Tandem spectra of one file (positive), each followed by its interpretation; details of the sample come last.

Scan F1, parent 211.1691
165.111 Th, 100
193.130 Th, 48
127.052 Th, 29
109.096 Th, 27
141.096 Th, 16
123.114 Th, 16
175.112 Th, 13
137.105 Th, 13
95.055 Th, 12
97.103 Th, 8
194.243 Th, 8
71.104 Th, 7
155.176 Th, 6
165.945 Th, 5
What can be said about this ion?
The ion is C13H23O2+. A better scan would help confirm this. Some main peaks are unassigned, so the spectrum may be mixed. Eluted at 686 s.

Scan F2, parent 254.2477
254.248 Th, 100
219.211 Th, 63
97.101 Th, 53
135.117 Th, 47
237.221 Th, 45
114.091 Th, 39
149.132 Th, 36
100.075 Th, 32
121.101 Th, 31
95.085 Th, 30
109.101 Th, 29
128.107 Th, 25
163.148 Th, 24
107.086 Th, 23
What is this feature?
Ion C16H32NO+, likely [M+H]+ of C16H31NO; structure open. Class: Fatty Acyls. Eluted at 680 s.
Annotated peaks: m/z 95.085 C7H11+; m/z 97.101 C7H13+; m/z 100.075 C5H10NO+; m/z 107.086 C8H11+; m/z 109.101 C8H13+; m/z 114.091 C6H12NO+; m/z 121.101 C9H13+; m/z 128.107 C7H14NO+; m/z 135.117 C10H15+; m/z 219.211 C16H27+ loss of H2O + NH3; m/z 237.221 C16H29O+ loss of NH3; m/z 254.248 precursor

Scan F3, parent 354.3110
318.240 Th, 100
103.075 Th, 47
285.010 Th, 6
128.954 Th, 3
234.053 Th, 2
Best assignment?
Likely siloxane background ion. A better scan would help confirm this. Eluted at 721 s.

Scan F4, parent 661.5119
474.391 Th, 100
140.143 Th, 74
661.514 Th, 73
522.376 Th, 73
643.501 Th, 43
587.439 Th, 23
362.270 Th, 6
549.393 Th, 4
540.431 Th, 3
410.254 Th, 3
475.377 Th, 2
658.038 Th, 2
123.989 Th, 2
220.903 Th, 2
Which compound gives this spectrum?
Neutral losses: H2O to 643.501. Fragments with one fitting formula: 140.143 C9H18N+. Tentative formulas, best first: C37H70N2NaO6+, score 0.15. Eluted at 681 s.

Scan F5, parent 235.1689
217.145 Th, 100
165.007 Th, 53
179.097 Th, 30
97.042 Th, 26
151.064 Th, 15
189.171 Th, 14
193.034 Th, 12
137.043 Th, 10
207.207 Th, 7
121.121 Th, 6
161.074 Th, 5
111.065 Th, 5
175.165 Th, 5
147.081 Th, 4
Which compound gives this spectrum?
The ion is C15H23O2+. A better scan would help confirm this. Some main peaks are unassigned, so the spectrum may be mixed. Eluted at 723 s.

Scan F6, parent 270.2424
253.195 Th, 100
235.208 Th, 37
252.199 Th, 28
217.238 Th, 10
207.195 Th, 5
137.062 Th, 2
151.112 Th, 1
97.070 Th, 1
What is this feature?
Tentative composition C16H32NO2+. A better scan would help confirm this. Some main peaks are unassigned, so the spectrum may be mixed. Eluted at 715 s.

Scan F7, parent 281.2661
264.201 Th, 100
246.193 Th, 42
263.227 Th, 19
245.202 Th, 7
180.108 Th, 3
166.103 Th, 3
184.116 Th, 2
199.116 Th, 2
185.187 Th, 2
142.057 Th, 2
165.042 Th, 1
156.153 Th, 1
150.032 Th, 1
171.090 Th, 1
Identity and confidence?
Tentative composition C18H34NO+. What was isolated is the M+1 isotope of that ion. Eluted at 703 s.

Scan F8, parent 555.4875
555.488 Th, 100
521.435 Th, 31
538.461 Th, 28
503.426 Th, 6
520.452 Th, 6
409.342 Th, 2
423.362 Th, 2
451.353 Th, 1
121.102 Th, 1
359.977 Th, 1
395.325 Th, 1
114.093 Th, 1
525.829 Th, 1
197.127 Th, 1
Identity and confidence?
Tentative composition C36H63N2O2+. A better scan would help confirm this. Eluted at 686 s.

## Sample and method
Organism or sample type: Homo sapiens
Mass spectrometer: LTQ Orbitrap Velos
Preparation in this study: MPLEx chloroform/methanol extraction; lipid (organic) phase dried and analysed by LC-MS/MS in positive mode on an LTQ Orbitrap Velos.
Method: lipidomics, positive mode
Time: 18 hours
Treatment: MERS-CoV delta4b mutant infection
Material: Calu-3 2B4 cells
Data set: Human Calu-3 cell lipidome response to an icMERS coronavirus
